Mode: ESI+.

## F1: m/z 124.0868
99.944 10 / 107.061 12 C6H7N2+ / 124.088 100 precursor
Interpretation: Ion C6H10N3+, likely [M+H]+ of C6H9N3; structure open. This scan alone may not settle the call. Estimated probability 0.76. tR 458 s.
Ranked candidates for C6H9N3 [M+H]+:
  benzene-1,3,5-triamine, Nc1cc(N)cc(N)c1, p=0.20
  benzene-1,2,4-triamine, Nc1ccc(N)c(N)c1, p=0.11
  other, p=0.69

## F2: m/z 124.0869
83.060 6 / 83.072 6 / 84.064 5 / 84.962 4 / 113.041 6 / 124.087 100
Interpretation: Ion formula C6H10N3+; adduct and structure open. tR 460 s.

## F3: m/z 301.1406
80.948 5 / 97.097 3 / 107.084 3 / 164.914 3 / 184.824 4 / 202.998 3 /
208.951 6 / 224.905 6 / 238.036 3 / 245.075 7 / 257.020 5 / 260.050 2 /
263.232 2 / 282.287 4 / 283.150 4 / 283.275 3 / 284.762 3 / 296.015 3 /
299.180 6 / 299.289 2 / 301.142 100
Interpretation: Ion formula probably C16H22NaO4+. This scan alone may not settle the call. tR 472 s.

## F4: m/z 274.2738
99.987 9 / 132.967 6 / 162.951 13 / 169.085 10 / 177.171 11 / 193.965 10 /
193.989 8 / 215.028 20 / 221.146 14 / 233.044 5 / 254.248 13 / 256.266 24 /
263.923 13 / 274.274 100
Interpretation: Ion formula probably C16H36NO2+. tR 484 s.

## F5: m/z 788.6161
101.090 3 / 110.074 3 / 125.001 10 C2H6O4P+ / 146.985 3 / 167.068 3 / 184.073 100 /
185.081 7 C9H13O4+ / 186.076 3 / 188.953 2 / 209.078 2 / 241.996 3 / 277.114 3 /
307.226 4 C19H31O3+ / 311.112 3 / 320.082 3 / 322.878 4 / 373.148 4 / 390.100 3 /
413.279 3 / 501.146 3 / 573.212 3 / 596.094 3 / 747.015 3 / 784.583 6 /
785.641 3 / 786.516 4 / 786.602 16 / 788.613 21 precursor
Interpretation: Ion C44H87NO8P+, likely [M+H]+ of C44H86NO8P; structure open. Likely class: Glycerophospholipids. Estimated probability 0.98. tR 487 s.

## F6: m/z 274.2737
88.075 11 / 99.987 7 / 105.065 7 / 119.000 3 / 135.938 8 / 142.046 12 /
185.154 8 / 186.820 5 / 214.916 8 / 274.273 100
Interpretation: Ion formula probably C16H36NO2+. tR 488 s.

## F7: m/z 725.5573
142.051 3 / 146.981 3 / 184.073 100 / 185.077 9 / 186.185 3 / 204.941 2 /
236.991 3 / 253.872 3 / 263.195 3 / 275.147 2 / 290.974 3 / 291.045 3 /
294.814 3 / 302.975 3 / 328.994 2 / 337.273 5 C21H37O3+ / 363.963 4 / 377.711 3 /
396.275 3 / 445.107 3 / 487.754 3 / 501.760 3 / 520.504 3 / 544.500 3 /
644.026 3 / 667.491 4 / 685.032 3 / 725.558 10 precursor
Interpretation: Ion C41H78N2O6P+, likely [M+H]+ of C41H77N2O6P; structure open. Likely class: Sphingolipids. Estimated probability 0.84. tR 491 s.

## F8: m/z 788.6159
80.947 3 / 84.081 2 / 86.096 5 C5H12N+ / 124.999 8 C2H6O4P+ / 126.002 2 / 146.977 3 /
184.074 100 / 185.076 15 / 186.077 7 / 232.911 2 / 355.227 2 / 412.831 2 /
459.106 2 / 520.506 2 / 560.748 2 / 614.370 2 / 647.357 3 / 703.786 3 /
725.559 2 / 754.309 3 / 784.454 2 / 784.567 4 / 785.593 7 / 786.527 2 /
786.599 12 / 786.654 4 / 787.066 3 / 788.609 11 precursor
Interpretation: Ion C44H87NO8P+, likely [M+H]+ of C44H86NO8P; structure open. Likely class: Glycerophospholipids. This scan alone may not settle the call. Estimated probability 0.91. tR 495 s.

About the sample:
Sample origin: Homo sapiens
Instrument: maXis 4G
Preparation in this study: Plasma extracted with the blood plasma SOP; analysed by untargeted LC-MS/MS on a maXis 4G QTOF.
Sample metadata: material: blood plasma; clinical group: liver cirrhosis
Title: Nobel twin study blood plasma
Keywords: blood, serum, twins, NAFLD, Cirrhosis
MassIVE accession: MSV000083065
